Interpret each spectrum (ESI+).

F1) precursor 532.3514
133.085 = 173 C6H13O3+; 177.111 = 49 C8H17O4+; 239.152 = 160; 391.341 = 134 C22H47O5+; 392.346 = 73; 435.369 = 999 C24H51O6+; 436.375 = 230; 437.375 = 89; 452.395 = 889; 453.399 = 235; 457.352 = 70
Result: Tentatively CCCCCCCCCCCCCCOCCOCCOCCOCCOCCOS(=O)(=O)O or a related isomer (C24H50O9S, [M+NH4]+). Confidence 0.52. It comes off at 6.8 min.
Candidates for C24H50O9S [M+NH4]+, with the chance of each: 0.52 CCCCCCCCCCCCCCOCCOCCOCCOCCOCCOS(=O)(=O)O; 0.48 other

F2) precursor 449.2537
369.297 = 999 C20H42NaO4+; 370.298 = 253; 449.256 = 185 C20H42NaO7S+ (precursor)
Result: Likely 2-[2-(2-tetradecoxyethoxy)ethoxy]ethyl hydrogen sulfate, CCCCCCCCCCCCCCOCCOCCOCCOS(=O)(=O)O or a close isomer (C20H42O7S, [M+Na]+). Likely class: Organic sulfuric acids and derivatives. Confidence 0.79. It comes off at 6.6 min.
Candidates for C20H42O7S [M+Na]+, with the chance of each: 0.79 2-[2-(2-tetradecoxyethoxy)ethoxy]ethyl hydrogen sulfate, CCCCCCCCCCCCCCOCCOCCOCCOS(=O)(=O)O; 0.21 other

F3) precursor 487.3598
151.097 = 122 C6H15O4+; 195.124 = 118; 197.224 = 51; 275.074 = 50; 347.314 = 781 C20H43O4+; 348.317 = 221; 349.319 = 40; 391.340 = 136 C22H47O5+; 408.379 = 34; 411.296 = 38; 427.261 = 34; 487.360 = 999 C25H52NaO7+ (precursor)
Result: Best ion formula, uncertain: C25H52NaO7+. This ion alone may not settle the call. Confidence 0.74. It comes off at 6.6 min.

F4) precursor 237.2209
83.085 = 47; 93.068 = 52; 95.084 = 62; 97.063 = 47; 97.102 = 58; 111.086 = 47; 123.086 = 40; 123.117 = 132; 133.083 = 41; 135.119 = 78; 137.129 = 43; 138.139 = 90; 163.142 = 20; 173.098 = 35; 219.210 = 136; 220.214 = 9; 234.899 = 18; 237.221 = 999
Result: Composition C16H29O+; not identified further. It comes off at 6.8 min.

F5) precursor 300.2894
95.082 = 15; 99.117 = 7 C7H15+; 103.072 = 6; 121.101 = 7 C9H13+; 129.094 = 7; 239.238 = 6 C16H31O+; 257.246 = 7 C16H33O2+; 281.249 = 14; 282.280 = 23 C18H36NO+; 283.264 = 54 C18H35O2+; 284.273 = 12; 298.246 = 9; 300.290 = 999 C18H38NO2+ (precursor)
Result: Best ion formula, uncertain: C18H38NO2+. Confidence 0.80. It comes off at 6.8 min.
Candidates for C18H37NO2 [M+H]+, with the chance of each: 0.17 Palmitoylethanolamide, CCCCCCCCCCCCCCCC(=O)NCCO; 0.83 other

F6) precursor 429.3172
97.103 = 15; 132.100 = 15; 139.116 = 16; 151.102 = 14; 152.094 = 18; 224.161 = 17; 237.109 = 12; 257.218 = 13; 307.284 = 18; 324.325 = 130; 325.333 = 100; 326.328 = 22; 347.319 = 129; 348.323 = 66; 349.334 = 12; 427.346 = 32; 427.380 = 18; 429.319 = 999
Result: Composition C22H46NaO6+; not identified further. This ion alone may not settle the call. It comes off at 6.7 min.

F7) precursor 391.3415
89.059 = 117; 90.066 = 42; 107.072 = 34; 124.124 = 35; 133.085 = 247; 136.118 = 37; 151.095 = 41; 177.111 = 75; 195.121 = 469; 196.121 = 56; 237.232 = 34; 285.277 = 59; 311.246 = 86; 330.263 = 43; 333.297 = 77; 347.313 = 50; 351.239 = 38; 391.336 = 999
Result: Tentative formulas, best first: C22H47O5+, score 0.56. Top candidate: [M+H]+ of C22H46O5. Assuming C22H47O5+: fragments: 347.313 C20H43O4+, 333.297 C19H41O4+, 285.277 C18H37O2+, 195.121 C8H19O5+. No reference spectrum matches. It comes off at 6.7 min.

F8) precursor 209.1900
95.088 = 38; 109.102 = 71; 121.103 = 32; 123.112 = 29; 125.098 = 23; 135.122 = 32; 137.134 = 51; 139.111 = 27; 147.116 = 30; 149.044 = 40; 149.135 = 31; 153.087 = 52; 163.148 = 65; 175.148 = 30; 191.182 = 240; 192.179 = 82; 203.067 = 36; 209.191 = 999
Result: Ion C14H25O+, likely [M+H]+ of C14H24O; structure open. It comes off at 6.6 min.

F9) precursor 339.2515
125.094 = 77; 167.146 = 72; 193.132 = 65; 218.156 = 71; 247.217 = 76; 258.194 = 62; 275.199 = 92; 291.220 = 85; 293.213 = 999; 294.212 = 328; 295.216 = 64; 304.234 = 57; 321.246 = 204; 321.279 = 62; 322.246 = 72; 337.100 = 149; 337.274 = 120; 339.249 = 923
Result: Composition C18H36NaO4+; not identified further. This ion alone may not settle the call. Some main peaks are unassigned, so the spectrum may be mixed. It comes off at 6.8 min.

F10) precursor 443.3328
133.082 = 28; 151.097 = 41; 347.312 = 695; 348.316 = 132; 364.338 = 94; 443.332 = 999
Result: Best ion formula, uncertain: C23H48NaO6+. This ion alone may not settle the call. It comes off at 6.6 min.

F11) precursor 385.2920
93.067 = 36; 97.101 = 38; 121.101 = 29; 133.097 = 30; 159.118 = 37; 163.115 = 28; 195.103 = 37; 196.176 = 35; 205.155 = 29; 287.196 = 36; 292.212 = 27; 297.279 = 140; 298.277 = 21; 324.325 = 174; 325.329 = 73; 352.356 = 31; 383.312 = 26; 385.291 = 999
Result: Composition C20H42NaO5+; not identified further. This ion alone may not settle the call. It comes off at 6.7 min.

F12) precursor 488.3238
89.061 = 65 C4H9O2+; 95.051 = 50; 195.130 = 128; 391.344 = 999 C22H47O5+; 392.345 = 251; 393.351 = 83; 408.364 = 225; 409.375 = 52
Result: Tentatively CCCCCCCCCCCCCCOCCOCCOCCOCCOS(=O)(=O)O or a related isomer (C22H46O8S, [M+NH4]+). Likely class: Organic sulfuric acids and derivatives. This scan alone may not settle the call. Confidence 0.58. It comes off at 6.8 min.
Candidates for C22H46O8S [M+NH4]+, with the chance of each: 0.58 CCCCCCCCCCCCCCOCCOCCOCCOCCOS(=O)(=O)O; 0.42 other

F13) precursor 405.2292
325.273 = 999 C18H38NaO3+; 326.280 = 167; 405.228 = 114 C18H38NaO6S+ (precursor)
Result: Ion C18H38NaO6S+, likely [M+Na]+ of C18H38O6S; structure open. This scan alone may not settle the call. Confidence 0.74. It comes off at 6.6 min.
Candidates for C18H38O6S [M+Na]+, with the chance of each: 0.35 2-(2-tetradecoxyethoxy)ethyl hydrogen sulfate, CCCCCCCCCCCCCCOCCOCCOS(=O)(=O)O; 0.03 [(9S,10S)-9,10-dihydroxyoctadecyl] hydrogen sulfate, CCCCCCCCC(O)C(O)CCCCCCCCOS(=O)(=O)O; 0.03 1-(2-hydroxyethoxy)hexadecan-2-yl hydrogen sulfate, CCCCCCCCCCCCCCC(COCCO)OS(=O)(=O)O; 0.03 8-(8-ethoxyoctoxy)octyl hydrogen sulfate, CCOCCCCCCCCOCCCCCCCCOS(=O)(=O)O; 0.56 other

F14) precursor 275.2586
85.102 = 103 C6H13+; 89.057 = 114; 99.114 = 95; 106.912 = 101; 107.071 = 999 C4H11O3+; 113.137 = 121; 189.127 = 112; 195.124 = 116; 213.217 = 73; 231.239 = 92; 257.200 = 107; 275.260 = 200 C16H35O3+ (precursor)
Result: Tentatively 2-(2-dodecoxyethoxy)ethanol, CCCCCCCCCCCCOCCOCCO or a related isomer (C16H34O3, [M+H]+). This scan alone may not settle the call. Confidence 0.62. It comes off at 6.7 min.
Candidates for C16H34O3 [M+H]+, with the chance of each: 0.62 2-(2-dodecoxyethoxy)ethanol, CCCCCCCCCCCCOCCOCCO; 0.38 other

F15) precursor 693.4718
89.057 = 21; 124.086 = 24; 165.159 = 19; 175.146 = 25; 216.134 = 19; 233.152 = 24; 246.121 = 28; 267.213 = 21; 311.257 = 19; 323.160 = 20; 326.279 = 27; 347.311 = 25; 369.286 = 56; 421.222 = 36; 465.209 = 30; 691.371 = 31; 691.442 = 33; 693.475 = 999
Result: Composition C34H70NaO12+; not identified further. This ion alone may not settle the call. It comes off at 6.6 min.

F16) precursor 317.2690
95.084 = 224 C7H11+; 96.089 = 55; 97.099 = 96; 109.101 = 52 C8H13+; 113.128 = 41; 123.117 = 81 C9H15+; 125.131 = 61; 137.131 = 55 C10H17+; 151.147 = 56 C11H19+; 207.207 = 109; 208.210 = 55; 225.221 = 808 C15H29O+; 226.225 = 101; 243.231 = 86 C15H31O2+; 299.256 = 999 C18H35O3+; 300.262 = 200; 301.258 = 43
Result: Probably MG 15:0, C18H36O4, as [M+H]+. Confidence 0.80. It comes off at 6.8 min.

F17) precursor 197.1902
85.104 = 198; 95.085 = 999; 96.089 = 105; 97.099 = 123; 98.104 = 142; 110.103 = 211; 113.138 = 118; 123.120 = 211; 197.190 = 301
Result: Composition C13H25O+; not identified further. This scan alone may not settle the call. It comes off at 6.7 min.

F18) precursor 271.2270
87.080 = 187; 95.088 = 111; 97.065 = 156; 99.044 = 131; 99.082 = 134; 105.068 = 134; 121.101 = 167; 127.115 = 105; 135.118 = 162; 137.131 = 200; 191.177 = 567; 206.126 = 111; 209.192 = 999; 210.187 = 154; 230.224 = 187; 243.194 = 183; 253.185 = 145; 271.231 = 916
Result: Formula: undetermined. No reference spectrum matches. It comes off at 6.6 min.

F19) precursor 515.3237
133.086 = 98 C6H13O3+; 177.112 = 45 C8H17O4+; 239.148 = 178 C10H23O6+; 435.367 = 999 C24H51O6+; 436.371 = 232
Result: Tentatively CCCCCCCCCCCCCCOCCOCCOCCOCCOCCOS(=O)(=O)O or a related isomer (C24H50O9S, [M+H]+). Likely class: Organic sulfuric acids and derivatives. Confidence 0.62. It comes off at 6.8 min.
Candidates for C24H50O9S [M+H]+, with the chance of each: 0.62 CCCCCCCCCCCCCCOCCOCCOCCOCCOCCOS(=O)(=O)O; 0.38 other

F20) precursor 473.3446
89.058 = 27; 107.068 = 19; 133.085 = 39; 195.122 = 239 C8H19O5+; 391.343 = 461 C22H47O5+; 392.345 = 129; 393.347 = 33; 471.238 = 157; 473.345 = 999 C24H50NaO7+ (precursor)
Result: Ion C24H50NaO7+, likely [M+Na]+ of C24H50O7; structure open. This ion alone may not settle the call. Confidence 0.74. It comes off at 6.7 min.

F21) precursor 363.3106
85.101 = 28 C6H13+; 89.059 = 191; 107.069 = 73 C4H11O3+; 133.085 = 173; 134.085 = 45; 151.094 = 61; 171.108 = 23; 177.110 = 128; 178.112 = 21; 195.124 = 491 C8H19O5+; 196.127 = 82; 257.249 = 46 C16H33O2+; 363.311 = 999 C20H43O5+ (precursor)
Result: Tentatively 3,6,9,12-Tetraoxatetracosan-1-ol, CCCCCCCCCCCCOCCOCCOCCOCCO or a related isomer (C20H42O5, [M+H]+). Likely class: Organooxygen compounds. Confidence 0.57. It comes off at 6.7 min.
Candidates for C20H42O5 [M+H]+, with the chance of each: 0.40 3,6,9,12-Tetraoxatetracosan-1-ol, CCCCCCCCCCCCOCCOCCOCCOCCO; 0.60 other

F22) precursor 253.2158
83.087 = 154; 91.056 = 99; 97.104 = 92; 109.104 = 150; 111.122 = 157; 124.125 = 96; 125.133 = 154 C9H17+; 126.136 = 82; 137.136 = 103; 153.174 = 85; 169.123 = 113 C10H17O2+; 179.142 = 203 C12H19O+; 193.198 = 154; 197.154 = 114 C12H21O2+; 217.198 = 493; 235.207 = 999 C16H27O+; 236.216 = 128; 253.220 = 455
Result: Composition C16H29O2+; not identified further. This scan alone may not settle the call. Confidence 0.98. It comes off at 6.8 min.

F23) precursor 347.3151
89.059 = 283; 133.087 = 163; 151.097 = 999 C6H15O4+; 152.098 = 66; 285.279 = 80 C18H37O2+; 286.288 = 58; 301.220 = 114; 347.314 = 420 C20H43O4+ (precursor)
Result: Likely 2-[2-(2-tetradecoxyethoxy)ethoxy]ethanol, CCCCCCCCCCCCCCOCCOCCOCCO or a close isomer (C20H42O4, [M+H]+). Likely class: Organooxygen compounds. Confidence 0.70. It comes off at 6.6 min.
Candidates for C20H42O4 [M+H]+, with the chance of each: 0.70 2-[2-(2-tetradecoxyethoxy)ethoxy]ethanol, CCCCCCCCCCCCCCOCCOCCOCCO; 0.30 other

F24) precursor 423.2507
152.995 = 74 C3H6O5P+; 162.978 = 81 C4H4O5P+; 180.989 = 999 C4H6O6P+; 181.993 = 76; 199.001 = 107; 237.052 = 373 C8H14O6P+; 293.113 = 294 C12H22O6P+; 294.121 = 47; 311.127 = 245 C12H24O7P+; 312.131 = 45; 349.175 = 125 C16H30O6P+; 367.187 = 255 C16H32O7P+; 368.190 = 73; 423.249 = 601 C20H40O7P+ (precursor)
Result: [M+H]+ of C20H39O7P, probably dibutyl 2-dibutoxyphosphorylbutanedioate, CCCCOC(=O)CC(C(=O)OCCCC)P(=O)(OCCCC)OCCCC. Confidence 0.75. It comes off at 6.8 min.
Candidates for C20H39O7P [M+H]+, with the chance of each: 0.75 dibutyl 2-dibutoxyphosphorylbutanedioate, CCCCOC(=O)CC(C(=O)OCCCC)P(=O)(OCCCC)OCCCC; 0.25 other

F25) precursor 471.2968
133.086 = 43 C6H13O3+; 195.123 = 157 C8H19O5+; 391.342 = 999 C22H47O5+; 392.345 = 251
Result: Likely CCCCCCCCCCCCCCOCCOCCOCCOCCOS(=O)(=O)O or a close isomer (C22H46O8S, [M+H]+). Likely class: Organic sulfuric acids and derivatives. Confidence 0.72. It comes off at 6.7 min.
Candidates for C22H46O8S [M+H]+, with the chance of each: 0.72 CCCCCCCCCCCCCCOCCOCCOCCOCCOS(=O)(=O)O; 0.28 other

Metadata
Species: Homo sapiens
Instrument: maXis
Preparation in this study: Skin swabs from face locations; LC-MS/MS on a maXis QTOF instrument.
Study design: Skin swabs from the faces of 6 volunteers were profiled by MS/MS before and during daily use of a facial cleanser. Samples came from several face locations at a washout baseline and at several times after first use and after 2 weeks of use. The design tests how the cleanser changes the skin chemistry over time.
Material: facial skin swab
Time: day 14, 24 hours after use
Treatment: Colgate facial cleanser
Study: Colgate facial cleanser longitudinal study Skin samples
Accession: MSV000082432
